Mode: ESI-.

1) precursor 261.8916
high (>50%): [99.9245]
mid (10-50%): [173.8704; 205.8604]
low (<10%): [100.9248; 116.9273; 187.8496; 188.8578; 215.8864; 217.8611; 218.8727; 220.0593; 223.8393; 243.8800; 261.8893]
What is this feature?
Likely inorganic or metal-containing ion. The spectrum may be mixed. RT = 2.8 min Collision energy 40.

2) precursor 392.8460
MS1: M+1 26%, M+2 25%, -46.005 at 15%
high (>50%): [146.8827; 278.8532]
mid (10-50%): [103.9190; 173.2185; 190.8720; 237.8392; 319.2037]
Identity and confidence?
Likely inorganic or metal-containing ion. RT = 2.8 min Collision energy 40.

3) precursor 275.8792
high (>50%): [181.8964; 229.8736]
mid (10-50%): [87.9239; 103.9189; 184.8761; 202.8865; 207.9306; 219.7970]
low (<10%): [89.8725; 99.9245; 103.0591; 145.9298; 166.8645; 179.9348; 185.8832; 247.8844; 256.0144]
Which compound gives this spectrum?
Likely inorganic or metal-containing ion. The spectrum may be mixed. RT = 2.8 min Collision energy 40.

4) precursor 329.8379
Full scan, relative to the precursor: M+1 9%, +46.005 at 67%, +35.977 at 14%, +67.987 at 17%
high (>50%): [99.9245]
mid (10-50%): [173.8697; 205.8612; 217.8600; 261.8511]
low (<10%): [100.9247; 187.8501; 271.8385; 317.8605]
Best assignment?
Likely inorganic or metal-containing ion. RT = 2.8 min Collision energy 40.

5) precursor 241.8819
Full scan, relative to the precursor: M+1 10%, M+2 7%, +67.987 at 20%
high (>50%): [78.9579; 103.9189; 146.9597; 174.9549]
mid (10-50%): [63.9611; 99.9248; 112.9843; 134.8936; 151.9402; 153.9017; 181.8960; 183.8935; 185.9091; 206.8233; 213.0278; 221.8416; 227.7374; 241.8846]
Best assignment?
Likely inorganic or metal-containing ion. RT = 2.8 min Collision energy 40.

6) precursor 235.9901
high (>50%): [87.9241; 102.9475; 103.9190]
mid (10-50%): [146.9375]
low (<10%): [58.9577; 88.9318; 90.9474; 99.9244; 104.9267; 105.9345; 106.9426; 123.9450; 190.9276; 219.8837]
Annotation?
Likely inorganic or metal-containing ion. The spectrum may be mixed. RT = 2.8 min Collision energy 40.

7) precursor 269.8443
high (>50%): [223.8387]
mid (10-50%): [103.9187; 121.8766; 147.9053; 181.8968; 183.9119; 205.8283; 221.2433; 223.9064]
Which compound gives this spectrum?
Likely inorganic or metal-containing ion. The spectrum may be mixed. RT = 2.8 min Collision energy 40.

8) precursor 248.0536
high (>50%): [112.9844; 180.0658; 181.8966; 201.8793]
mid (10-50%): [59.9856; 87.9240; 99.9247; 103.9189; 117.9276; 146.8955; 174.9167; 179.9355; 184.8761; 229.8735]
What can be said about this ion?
Likely inorganic or metal-containing ion. The spectrum may be mixed. RT = 2.8 min Collision energy 40.

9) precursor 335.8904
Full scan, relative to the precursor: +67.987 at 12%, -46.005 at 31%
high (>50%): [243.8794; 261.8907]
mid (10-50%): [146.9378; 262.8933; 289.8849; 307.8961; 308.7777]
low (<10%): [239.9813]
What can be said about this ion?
Likely inorganic or metal-containing ion. RT = 2.8 min Collision energy 40.

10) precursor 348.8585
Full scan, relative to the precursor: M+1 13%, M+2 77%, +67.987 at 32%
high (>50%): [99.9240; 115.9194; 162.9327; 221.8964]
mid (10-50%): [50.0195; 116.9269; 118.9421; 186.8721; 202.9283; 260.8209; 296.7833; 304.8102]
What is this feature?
Likely inorganic or metal-containing ion. RT = 2.8 min Collision energy 40.

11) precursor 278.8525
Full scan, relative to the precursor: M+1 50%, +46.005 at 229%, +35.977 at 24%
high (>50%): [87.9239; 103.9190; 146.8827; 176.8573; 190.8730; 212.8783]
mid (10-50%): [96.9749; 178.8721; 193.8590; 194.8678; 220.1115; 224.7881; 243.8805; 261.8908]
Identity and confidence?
Likely inorganic or metal-containing ion. RT = 2.8 min Collision energy 40.

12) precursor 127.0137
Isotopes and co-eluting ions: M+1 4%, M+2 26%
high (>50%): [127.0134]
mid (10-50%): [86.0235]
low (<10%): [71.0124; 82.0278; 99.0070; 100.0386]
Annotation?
Unassigned. RT = 2.8 min Collision energy 40.

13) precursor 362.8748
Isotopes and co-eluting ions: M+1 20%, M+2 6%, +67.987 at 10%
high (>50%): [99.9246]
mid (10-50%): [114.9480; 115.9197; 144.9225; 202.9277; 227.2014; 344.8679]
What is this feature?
Likely inorganic or metal-containing ion. RT = 2.8 min Collision energy 40.

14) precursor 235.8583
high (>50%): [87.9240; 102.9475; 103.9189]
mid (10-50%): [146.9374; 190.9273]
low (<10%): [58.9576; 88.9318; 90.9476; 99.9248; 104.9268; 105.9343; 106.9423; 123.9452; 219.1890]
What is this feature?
Likely inorganic or metal-containing ion. The spectrum may be mixed. RT = 2.8 min Collision energy 40.

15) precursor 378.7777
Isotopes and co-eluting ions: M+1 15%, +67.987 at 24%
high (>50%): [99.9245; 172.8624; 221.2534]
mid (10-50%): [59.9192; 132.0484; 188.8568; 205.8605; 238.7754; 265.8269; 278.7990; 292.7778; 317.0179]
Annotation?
Likely inorganic or metal-containing ion. RT = 2.8 min Collision energy 40.

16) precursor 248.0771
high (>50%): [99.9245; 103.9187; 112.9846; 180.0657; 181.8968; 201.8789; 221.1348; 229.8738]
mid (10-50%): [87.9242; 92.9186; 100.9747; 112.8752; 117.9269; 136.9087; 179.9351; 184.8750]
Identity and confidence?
Likely inorganic or metal-containing ion. The spectrum may be mixed. RT = 2.8 min Collision energy 40.

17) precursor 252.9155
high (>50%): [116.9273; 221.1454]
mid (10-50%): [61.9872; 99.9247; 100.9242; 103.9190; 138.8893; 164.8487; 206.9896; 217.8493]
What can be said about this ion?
Likely inorganic or metal-containing ion. The spectrum may be mixed. RT = 2.8 min Collision energy 40.

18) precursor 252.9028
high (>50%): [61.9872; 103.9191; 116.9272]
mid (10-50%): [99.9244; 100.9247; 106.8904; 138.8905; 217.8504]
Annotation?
Likely inorganic or metal-containing ion. The spectrum may be mixed. RT = 2.8 min Collision energy 40.

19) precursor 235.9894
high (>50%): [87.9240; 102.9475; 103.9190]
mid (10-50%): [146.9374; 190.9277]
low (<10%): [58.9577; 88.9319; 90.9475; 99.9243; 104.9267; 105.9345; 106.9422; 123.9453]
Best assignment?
Likely inorganic or metal-containing ion. The spectrum may be mixed. RT = 2.8 min Collision energy 40.

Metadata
Species: Edwardsiella tarda
MS platform: Agilent 6470A
Material: Bacterial cells
Time: 5 h
Treatment: control (no arginine)
Strain: ATCC 15947
Medium: M9 minimal medium
Sample: sample source: Wild-type
Dataset: Impact of Exogenous Arginine Addition on the Bacterial Metabolome
Repository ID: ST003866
